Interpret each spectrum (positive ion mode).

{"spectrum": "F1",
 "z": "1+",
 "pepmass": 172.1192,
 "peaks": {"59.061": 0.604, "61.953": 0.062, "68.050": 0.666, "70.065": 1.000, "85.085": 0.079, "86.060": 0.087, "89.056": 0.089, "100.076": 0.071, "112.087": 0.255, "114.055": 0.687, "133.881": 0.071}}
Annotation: C6H14N5O+; most likely C6H13N5O as [M+H]+. No structure assigned. Confidence 0.86. It comes off at 8.9 min. Collision energy 53.
Fragment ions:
59.061 = C2H7N2+ loss of C4H7N3O
68.050 = C4H6N+ loss of C2H8N4O
70.065 = C4H8N+ loss of C2H6N4O
86.060 = C4H8NO+ loss of C2H6N4
112.087 = C5H10N3+ loss of CH4N2O
Structure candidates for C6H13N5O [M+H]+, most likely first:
Moroxydine, N=C(N=C(N)N)N1CCOCC1, p=15%
not listed, p=85%

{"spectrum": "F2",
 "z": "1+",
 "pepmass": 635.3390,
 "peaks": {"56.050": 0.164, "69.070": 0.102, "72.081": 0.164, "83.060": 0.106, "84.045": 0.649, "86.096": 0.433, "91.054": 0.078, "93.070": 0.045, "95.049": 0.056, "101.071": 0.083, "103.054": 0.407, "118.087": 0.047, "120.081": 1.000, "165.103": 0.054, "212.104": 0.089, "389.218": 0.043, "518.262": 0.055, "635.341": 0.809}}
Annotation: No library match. Tentative formulas, best first: C29H51N2O13+ (score 0.30, explains 93%). By mass alone: 165.103 C9H13N2O+, 120.081 C8H10N+, 103.054 C8H7+, 101.071 C4H9N2O+, 95.049 C6H7O+, 91.054 C7H7+, 86.096 C5H12N+, 84.045 C4H6NO+, 83.060 C4H7N2+, 72.081 C4H10N+, 69.070 C5H9+, 56.050 C3H6N+. Commonly read as 120.081 (phenylalanine immonium), 86.096 (leucine or isoleucine immonium), 84.045 (glutamate or glutamine fragment), though other structures fit. It comes off at 9.0 min. Collision energy 53.

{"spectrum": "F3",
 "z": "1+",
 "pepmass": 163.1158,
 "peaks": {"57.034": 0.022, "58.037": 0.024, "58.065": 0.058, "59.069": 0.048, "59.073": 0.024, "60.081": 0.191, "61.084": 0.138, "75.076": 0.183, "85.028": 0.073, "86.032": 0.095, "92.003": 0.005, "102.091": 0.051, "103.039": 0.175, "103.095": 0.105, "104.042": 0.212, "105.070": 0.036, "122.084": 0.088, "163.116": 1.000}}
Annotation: Composition C7H16NO3+; not identified further. The selected precursor is its M+1 isotope peak. It comes off at 10.7 min. Collision energy 53.

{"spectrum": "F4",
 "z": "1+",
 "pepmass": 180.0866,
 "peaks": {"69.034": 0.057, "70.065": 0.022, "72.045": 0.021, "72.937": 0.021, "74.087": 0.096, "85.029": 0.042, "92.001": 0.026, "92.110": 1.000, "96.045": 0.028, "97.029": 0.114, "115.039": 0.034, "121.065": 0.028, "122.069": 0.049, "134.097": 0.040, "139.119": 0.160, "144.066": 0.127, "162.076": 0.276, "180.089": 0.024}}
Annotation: Composition C6H14NO5+; not identified further. Much of the strong signal is not assigned to this ion. It comes off at 11.7 min. Collision energy 53.

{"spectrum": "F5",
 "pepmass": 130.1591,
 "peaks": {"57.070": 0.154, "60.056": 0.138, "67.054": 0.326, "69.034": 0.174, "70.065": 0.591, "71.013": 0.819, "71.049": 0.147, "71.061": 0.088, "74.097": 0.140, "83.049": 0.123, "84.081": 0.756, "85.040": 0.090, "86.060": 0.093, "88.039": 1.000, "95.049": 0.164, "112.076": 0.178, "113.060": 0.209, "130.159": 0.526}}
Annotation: Composition C8H20N+; not identified further. Much of the strong signal is not assigned to this ion. The spectrum may be mixed. It comes off at 12.3 min. Collision energy 53.

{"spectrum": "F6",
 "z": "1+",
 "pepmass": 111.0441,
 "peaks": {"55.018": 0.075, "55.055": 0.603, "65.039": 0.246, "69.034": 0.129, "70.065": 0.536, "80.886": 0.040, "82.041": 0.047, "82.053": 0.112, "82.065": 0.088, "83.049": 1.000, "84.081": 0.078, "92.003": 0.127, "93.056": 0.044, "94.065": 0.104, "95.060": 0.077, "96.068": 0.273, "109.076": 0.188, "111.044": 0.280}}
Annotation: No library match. Formula: undetermined. Neutral losses: CO to 83.049, C2H2O to 69.034, CH2O2 to 65.039. By mass alone: 83.049 C5H7O+, 69.034 C4H5O+, 65.039 C5H5+, 55.055 C4H7+, 55.018 C3H3O+. It comes off at 12.4 min. Collision energy 53.

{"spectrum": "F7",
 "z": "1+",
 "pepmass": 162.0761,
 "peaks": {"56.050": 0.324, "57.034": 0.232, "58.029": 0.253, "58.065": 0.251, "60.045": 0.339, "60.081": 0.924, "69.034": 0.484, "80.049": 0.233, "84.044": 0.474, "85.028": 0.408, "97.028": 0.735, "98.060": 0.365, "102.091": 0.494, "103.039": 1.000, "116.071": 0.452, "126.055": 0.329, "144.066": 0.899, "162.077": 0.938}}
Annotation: Composition C6H12NO4+; not identified further. A better scan would help confirm this. Confidence 0.98. It comes off at 12.5 min. Collision energy 53.
Fragment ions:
56.050 = C3H6N+ loss of C3H6O4
57.034 = C3H5O+ loss of C3H7NO3
58.029 = C2H4NO+ loss of C4H8O3
58.065 = C3H8N+ loss of C3H4O4
60.045 = C2H6NO+ loss of C4H6O3
60.081 = C3H10N+ loss of C3H2O4
69.034 = C4H5O+ loss of C2H7NO3
80.049 = C5H6N+ loss of CH6O4
84.044 = C4H6NO+ loss of C2H6O3
85.028 = C4H5O2+ loss of C2H7NO2
97.028 = C5H5O2+ loss of CH7NO2
98.060 = C5H8NO+ loss of CH2O2 + H2O
103.039 = C4H7O3+ loss of C2H5NO
116.071 = C5H10NO2+ loss of CH2O2
126.055 = C6H8NO2+ loss of 2 H2O
144.066 = C6H10NO3+ loss of H2O
162.077 = precursor
Structure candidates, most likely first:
Glucosamine, NC1C(O)OC(CO)C(O)C1O as [M+H-H2O]+, p=4%
6-(aminomethyl)oxane-2,3,4,5-tetrol, NCC1OC(O)C(O)C(O)C1O as [M+H-H2O]+, p=4%
4-amino-2,6-dioxabicyclo[3.2.1]octane-3,8-diol, NC1C(O)OC2COC1C2O as [M+H]+, p=3%
not listed, p=89%

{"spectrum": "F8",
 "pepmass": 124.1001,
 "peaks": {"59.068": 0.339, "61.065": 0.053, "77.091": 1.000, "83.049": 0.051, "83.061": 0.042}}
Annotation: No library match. Formula: undetermined. It comes off at 12.7 min. Collision energy 53.

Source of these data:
Organism: Mus musculus
Mass spectrometer: Thermo Q Exactive Orbitrap
Study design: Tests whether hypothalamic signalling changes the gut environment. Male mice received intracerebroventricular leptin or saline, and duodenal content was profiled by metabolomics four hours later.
Material: duodenum intestinal content
Sample: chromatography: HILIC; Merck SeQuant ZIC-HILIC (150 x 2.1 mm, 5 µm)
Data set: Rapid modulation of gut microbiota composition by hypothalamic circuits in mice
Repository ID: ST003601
